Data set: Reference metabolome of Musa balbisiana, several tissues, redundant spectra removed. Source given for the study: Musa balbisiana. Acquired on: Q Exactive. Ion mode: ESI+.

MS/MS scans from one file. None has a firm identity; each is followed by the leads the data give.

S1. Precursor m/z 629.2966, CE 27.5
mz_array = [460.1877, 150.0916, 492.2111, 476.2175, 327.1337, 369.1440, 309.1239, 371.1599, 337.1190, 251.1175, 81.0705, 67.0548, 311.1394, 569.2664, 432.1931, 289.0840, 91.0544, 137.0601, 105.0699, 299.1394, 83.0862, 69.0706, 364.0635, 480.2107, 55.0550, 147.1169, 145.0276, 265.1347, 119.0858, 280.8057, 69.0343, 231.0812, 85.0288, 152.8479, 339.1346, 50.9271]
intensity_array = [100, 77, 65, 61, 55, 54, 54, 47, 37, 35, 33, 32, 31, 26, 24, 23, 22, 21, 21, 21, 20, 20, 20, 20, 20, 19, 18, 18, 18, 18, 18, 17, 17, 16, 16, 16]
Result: [M+H]+ of C35H40N4O7; best candidate, uncertain: C=CC1=C(C)C(CC2=NC(=C3c4[nH]c(Cc5[nH]c(C=O)c(C)c5CC)c(C)c4C(=O)C3C(=O)OC)C(CCC(=O)O)C2C)NC1=O. Class: Tetrapyrroles and derivatives.
Structure candidates for C35H40N4O7 [M+H]+, most likely first: C=CC1=C(C)C(CC2=NC(=C3c4[nH]c(Cc5[nH]c(C=O)c(C)c5CC)c(C)c4C(=O)C3C(=O)OC)C(CCC(=O)O)C2C)NC1=O 53%; something else 47%

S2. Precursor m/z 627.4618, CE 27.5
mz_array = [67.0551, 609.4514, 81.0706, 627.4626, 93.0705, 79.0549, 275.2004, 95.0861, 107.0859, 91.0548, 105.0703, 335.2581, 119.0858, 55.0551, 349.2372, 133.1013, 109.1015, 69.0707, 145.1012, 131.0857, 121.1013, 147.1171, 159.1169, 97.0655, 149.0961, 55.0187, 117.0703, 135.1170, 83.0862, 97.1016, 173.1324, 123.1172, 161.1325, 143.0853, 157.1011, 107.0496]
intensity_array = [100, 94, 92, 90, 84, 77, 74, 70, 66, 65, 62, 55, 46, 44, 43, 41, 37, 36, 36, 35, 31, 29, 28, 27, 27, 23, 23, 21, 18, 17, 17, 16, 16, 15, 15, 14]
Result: Losses from the precursor: H2O to 609.4514. Best ion formula, uncertain: C39H63O6+.

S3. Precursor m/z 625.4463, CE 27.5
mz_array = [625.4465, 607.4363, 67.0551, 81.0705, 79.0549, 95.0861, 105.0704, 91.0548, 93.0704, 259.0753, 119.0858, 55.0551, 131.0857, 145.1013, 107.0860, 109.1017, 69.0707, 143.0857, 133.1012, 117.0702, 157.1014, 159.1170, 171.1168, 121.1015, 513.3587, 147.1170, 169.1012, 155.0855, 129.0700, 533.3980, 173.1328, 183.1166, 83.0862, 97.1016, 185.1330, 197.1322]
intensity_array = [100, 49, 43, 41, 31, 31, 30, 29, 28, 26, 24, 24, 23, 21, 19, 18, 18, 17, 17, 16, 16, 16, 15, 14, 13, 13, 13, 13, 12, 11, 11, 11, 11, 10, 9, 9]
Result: Losses from the precursor: H2O to 607.4363. Best ion formula, uncertain: C39H61O6+.

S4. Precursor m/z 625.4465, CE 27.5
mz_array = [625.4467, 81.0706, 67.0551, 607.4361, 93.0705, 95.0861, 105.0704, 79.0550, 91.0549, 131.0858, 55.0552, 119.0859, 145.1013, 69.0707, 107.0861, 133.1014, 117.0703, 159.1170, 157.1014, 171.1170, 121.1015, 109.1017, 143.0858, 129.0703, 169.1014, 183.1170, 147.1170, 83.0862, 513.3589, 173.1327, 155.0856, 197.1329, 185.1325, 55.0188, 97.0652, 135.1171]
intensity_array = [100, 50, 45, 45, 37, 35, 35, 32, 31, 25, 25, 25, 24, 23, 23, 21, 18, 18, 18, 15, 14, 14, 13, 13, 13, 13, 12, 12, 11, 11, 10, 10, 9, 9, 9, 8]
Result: Losses from the precursor: H2O to 607.4361. Best ion formula, uncertain: C39H61O6+.

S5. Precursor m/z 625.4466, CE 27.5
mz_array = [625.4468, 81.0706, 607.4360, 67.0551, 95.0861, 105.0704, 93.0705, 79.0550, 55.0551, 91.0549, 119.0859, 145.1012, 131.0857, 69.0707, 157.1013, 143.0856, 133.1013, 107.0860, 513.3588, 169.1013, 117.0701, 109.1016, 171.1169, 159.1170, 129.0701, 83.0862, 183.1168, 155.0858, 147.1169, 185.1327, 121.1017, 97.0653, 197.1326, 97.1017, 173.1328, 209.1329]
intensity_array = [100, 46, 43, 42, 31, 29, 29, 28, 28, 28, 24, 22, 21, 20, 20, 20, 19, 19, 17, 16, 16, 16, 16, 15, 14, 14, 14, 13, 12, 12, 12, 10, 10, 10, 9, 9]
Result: Losses from the precursor: H2O to 607.4360. Best ion formula, uncertain: C39H61O6+.

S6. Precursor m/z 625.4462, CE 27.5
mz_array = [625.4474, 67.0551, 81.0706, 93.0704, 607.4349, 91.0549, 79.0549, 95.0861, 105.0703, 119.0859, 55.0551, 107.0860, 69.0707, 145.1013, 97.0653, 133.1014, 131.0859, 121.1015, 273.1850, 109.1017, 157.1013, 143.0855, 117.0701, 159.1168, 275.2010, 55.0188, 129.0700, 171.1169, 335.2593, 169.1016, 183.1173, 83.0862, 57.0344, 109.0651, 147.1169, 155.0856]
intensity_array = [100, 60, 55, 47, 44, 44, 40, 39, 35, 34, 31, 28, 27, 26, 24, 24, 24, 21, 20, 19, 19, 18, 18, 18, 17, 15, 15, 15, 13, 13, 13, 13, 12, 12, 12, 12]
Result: Best ion formula, uncertain: C39H61O6+.

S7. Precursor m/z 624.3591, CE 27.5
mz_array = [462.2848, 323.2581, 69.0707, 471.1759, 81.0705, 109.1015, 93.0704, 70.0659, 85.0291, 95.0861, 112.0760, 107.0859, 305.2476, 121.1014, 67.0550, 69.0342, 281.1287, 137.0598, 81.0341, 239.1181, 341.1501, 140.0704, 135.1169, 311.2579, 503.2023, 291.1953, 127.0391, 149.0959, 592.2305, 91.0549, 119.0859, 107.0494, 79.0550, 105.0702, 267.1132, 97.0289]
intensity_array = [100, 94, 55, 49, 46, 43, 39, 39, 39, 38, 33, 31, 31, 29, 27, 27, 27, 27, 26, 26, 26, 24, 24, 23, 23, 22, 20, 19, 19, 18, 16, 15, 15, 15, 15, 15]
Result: Small ions: 109.1015 C8H13+, 95.0861 C7H11+, 93.0704 C7H9+, 85.0291 C4H5O2+, 81.0705 C6H9+. Formula: undetermined. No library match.

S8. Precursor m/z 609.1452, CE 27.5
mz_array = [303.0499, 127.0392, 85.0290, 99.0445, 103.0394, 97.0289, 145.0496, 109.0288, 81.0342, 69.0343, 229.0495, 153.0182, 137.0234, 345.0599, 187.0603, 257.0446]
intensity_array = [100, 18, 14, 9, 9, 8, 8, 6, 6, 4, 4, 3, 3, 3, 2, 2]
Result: Tentatively CC(O)(CC(=O)O)CC(=O)OCC1OC(Oc2c(-c3ccc(O)c(O)c3)oc3cc(O)cc(O)c3c2=O)C(O)C(O)C1O or a related isomer (C27H28O16, [M+H]+).
Structure candidates for C27H28O16 [M+H]+, most likely first: CC(O)(CC(=O)O)CC(=O)OCC1OC(Oc2c(-c3ccc(O)c(O)c3)oc3cc(O)cc(O)c3c2=O)C(O)C(O)C1O 34%; something else 66%

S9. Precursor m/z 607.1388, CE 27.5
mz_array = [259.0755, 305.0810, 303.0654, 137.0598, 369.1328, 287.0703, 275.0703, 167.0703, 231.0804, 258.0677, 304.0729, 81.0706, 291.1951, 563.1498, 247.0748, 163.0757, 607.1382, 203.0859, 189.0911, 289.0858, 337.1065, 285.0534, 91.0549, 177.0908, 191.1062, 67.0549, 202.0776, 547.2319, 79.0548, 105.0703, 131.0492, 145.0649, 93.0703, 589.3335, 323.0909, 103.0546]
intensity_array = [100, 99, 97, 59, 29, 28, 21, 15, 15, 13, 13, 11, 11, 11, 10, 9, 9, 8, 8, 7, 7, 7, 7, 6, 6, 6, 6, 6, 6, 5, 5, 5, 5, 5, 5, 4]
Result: Losses from the precursor: CO2 to 563.1498. Best ion formula, uncertain: C38H23O8+.
Structure candidates, most likely first: O=c1oc2cccccc-2c1C(c1c2cccccc-2oc1=O)C(c1c2cccccc-2oc1=O)c1c2cccccc-2oc1=O as [M+H]+ 14%; O=C1c2c(-c3ccc(O)cc3)ccc3ccc4c(c23)C2C3c5c(ccc6ccc(-c7ccc(O)cc7)c(c56)C(=O)C3(O)O4)OC12O as [M+H]+ 10%; O=C1c2c(-c3ccc(O)cc3)ccc3ccc(O)c(c23)C2C3c4c(O)ccc5ccc(-c6ccc(O)cc6)c(c45)C(=O)C3(O)OC12O as [M+H-H2O]+ 3%; something else 73%

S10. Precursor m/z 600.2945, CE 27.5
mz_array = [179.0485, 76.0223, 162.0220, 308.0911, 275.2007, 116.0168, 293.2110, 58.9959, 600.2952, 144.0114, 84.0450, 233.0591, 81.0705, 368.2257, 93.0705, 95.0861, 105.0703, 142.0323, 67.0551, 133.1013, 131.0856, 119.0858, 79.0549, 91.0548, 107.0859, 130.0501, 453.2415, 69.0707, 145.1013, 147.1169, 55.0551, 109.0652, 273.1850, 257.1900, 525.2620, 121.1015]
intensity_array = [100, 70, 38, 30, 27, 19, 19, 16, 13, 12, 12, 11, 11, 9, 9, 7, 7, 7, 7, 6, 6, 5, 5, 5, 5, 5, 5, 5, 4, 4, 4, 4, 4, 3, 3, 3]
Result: Best ion formula, uncertain: C28H46N3O9S+. Class: Carboxylic acids and derivatives.

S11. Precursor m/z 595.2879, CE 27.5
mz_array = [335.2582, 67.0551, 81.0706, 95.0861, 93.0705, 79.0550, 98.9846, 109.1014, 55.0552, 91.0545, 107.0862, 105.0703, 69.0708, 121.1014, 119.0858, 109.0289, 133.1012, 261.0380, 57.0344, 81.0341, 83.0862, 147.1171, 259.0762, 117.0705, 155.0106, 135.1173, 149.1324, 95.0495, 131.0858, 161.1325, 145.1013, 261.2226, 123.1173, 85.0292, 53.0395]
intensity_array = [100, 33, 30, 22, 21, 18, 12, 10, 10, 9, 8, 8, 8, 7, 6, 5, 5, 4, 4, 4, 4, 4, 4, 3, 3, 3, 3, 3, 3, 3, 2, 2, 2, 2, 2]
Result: Probably LPI 18:3, C27H47O12P, as [M+H]+.

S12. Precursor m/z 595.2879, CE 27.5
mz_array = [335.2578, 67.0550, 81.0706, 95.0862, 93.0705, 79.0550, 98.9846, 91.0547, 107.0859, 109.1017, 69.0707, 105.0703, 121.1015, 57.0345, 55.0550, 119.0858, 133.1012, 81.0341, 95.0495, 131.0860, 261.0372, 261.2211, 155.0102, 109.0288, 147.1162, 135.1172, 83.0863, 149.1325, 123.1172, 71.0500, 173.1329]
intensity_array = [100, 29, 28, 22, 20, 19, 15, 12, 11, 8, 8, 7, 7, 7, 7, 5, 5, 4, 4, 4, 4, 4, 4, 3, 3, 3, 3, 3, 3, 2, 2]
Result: Probably LPI 18:3, C27H47O12P, as [M+H]+.

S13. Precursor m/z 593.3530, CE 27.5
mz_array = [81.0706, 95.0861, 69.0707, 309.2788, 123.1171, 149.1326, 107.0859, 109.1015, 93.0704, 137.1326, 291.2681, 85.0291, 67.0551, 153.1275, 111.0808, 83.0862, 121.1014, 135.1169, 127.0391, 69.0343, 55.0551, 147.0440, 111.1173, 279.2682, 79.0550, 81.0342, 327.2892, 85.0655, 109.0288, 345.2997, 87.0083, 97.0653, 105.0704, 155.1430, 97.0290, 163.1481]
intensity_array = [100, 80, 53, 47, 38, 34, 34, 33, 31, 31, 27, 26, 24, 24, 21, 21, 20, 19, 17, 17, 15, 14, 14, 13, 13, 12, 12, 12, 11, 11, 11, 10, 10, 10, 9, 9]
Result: Likely formula C29H52O12 ([M+H]+, ion C29H53O12+).

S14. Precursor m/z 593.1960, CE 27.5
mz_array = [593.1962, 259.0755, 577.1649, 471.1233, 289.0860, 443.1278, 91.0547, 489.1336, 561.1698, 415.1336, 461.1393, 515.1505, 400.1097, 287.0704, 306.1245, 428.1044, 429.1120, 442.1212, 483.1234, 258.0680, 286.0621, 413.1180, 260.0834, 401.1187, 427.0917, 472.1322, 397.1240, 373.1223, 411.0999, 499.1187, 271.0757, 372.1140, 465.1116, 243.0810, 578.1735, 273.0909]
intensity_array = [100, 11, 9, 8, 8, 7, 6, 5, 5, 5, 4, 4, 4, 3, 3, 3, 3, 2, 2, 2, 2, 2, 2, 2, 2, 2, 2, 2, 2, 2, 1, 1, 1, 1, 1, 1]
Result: Losses from the precursor: CH4O to 561.1698, C6H6 to 515.1505. Small ions: 91.0547 C7H7+. Possible markers: 91.0547 (benzyl or tropylium). Formula candidates: C39H29O6+, score 0.38. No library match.

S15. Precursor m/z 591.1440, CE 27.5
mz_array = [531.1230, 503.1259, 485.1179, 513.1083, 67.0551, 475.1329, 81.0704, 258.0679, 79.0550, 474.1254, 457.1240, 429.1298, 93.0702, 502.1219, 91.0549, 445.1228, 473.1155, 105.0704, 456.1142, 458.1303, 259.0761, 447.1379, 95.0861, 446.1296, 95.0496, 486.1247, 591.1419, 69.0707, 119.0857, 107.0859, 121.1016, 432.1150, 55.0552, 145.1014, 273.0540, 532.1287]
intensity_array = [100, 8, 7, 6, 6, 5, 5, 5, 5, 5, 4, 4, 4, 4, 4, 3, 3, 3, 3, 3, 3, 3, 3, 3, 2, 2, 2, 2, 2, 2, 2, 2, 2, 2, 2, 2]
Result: Losses from the precursor: C2H4O2 to 531.1230. Formula candidates: C30H27N2O9S+, score 0.11. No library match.

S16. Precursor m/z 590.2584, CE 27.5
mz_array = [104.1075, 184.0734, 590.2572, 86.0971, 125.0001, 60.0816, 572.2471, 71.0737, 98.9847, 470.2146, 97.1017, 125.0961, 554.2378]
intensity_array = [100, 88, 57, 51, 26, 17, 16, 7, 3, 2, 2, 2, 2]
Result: Small ions: 104.1075 C5H14NO+, 86.0971 C5H12N+. Possible markers: 104.1075 (choline). Formula candidates: C23H45NO14P+, score 0.54; C28H41NNaO11+, score 0.25. Top candidate: [M+H]+ of C23H44NO14P. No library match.
